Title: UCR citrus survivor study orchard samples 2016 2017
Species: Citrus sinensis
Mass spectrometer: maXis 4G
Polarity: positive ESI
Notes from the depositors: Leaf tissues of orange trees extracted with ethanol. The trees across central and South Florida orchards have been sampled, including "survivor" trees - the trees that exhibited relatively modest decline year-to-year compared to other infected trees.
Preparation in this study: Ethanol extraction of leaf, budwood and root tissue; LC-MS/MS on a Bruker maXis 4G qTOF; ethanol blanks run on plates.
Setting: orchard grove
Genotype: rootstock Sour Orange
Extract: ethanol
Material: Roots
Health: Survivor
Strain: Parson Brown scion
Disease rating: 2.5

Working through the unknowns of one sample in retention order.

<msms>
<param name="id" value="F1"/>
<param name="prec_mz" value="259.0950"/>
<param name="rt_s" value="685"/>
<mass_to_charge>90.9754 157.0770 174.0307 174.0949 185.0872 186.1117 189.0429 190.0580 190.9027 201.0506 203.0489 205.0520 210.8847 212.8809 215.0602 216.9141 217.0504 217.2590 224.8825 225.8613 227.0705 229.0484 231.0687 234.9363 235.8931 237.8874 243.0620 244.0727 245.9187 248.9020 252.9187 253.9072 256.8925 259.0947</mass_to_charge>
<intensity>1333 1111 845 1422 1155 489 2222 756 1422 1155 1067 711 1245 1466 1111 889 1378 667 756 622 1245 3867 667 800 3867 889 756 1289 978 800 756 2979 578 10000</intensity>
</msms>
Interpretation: Composition C15H15O4+; not identified further. This scan alone may not settle the call.

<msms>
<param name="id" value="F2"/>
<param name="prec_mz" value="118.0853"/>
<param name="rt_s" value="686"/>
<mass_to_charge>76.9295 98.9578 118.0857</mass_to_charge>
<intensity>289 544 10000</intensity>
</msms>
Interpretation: Composition C5H12NO2+; not identified further. This scan alone may not settle the call.

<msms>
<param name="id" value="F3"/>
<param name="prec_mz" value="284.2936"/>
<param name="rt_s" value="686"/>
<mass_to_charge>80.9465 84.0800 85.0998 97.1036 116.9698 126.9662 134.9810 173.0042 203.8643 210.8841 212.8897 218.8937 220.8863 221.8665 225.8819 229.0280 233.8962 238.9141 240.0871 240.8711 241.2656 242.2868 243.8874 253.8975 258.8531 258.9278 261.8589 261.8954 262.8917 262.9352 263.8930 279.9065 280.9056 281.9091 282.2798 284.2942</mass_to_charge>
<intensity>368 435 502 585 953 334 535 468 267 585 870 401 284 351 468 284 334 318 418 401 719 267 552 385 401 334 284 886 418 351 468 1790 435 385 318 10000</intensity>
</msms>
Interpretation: Ion formula probably C18H38NO+. This scan alone may not settle the call.

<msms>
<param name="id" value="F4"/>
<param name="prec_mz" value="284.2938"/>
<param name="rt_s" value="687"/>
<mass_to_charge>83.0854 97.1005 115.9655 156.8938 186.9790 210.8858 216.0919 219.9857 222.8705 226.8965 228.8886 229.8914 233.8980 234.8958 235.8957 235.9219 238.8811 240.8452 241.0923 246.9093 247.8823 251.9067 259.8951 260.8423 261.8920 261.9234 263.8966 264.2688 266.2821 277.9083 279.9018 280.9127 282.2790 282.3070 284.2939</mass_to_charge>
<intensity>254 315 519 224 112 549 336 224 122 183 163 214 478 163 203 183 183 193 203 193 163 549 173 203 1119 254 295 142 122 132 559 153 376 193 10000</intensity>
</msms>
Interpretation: Precursor loses H2O to 266.2821. Ion formula probably C18H38NO+.

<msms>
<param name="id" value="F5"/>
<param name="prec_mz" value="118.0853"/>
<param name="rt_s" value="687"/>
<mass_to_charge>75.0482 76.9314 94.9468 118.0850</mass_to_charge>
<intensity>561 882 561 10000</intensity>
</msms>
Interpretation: Composition C5H12NO2+; not identified further. This scan alone may not settle the call.

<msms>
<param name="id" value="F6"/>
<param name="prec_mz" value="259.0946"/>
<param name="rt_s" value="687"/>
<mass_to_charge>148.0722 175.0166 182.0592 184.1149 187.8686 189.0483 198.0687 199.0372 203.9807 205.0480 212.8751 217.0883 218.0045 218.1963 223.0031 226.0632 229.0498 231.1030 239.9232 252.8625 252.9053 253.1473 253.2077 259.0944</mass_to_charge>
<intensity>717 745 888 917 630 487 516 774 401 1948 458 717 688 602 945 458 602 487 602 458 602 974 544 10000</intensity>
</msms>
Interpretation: Composition C15H15O4+; not identified further. This scan alone may not settle the call.

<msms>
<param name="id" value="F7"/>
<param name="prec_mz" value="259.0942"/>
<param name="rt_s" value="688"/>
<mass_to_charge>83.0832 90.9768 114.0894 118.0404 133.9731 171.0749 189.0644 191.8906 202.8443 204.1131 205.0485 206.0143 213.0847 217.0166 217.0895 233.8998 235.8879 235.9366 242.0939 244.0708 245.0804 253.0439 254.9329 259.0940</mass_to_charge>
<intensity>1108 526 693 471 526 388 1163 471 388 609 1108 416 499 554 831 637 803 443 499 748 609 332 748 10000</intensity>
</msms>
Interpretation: Composition C15H15O4+; not identified further. This scan alone may not settle the call.

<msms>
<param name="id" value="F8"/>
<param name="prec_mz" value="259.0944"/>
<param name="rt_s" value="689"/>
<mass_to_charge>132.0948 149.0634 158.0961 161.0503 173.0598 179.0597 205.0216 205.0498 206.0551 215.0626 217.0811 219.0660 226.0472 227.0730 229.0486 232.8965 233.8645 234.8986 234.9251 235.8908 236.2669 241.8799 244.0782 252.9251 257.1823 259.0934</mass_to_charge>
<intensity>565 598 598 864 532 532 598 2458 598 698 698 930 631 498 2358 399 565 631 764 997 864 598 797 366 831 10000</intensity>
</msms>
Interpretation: Precursor loses C2H2O to 217.0811. Composition C15H15O4+; not identified further. This scan alone may not settle the call.
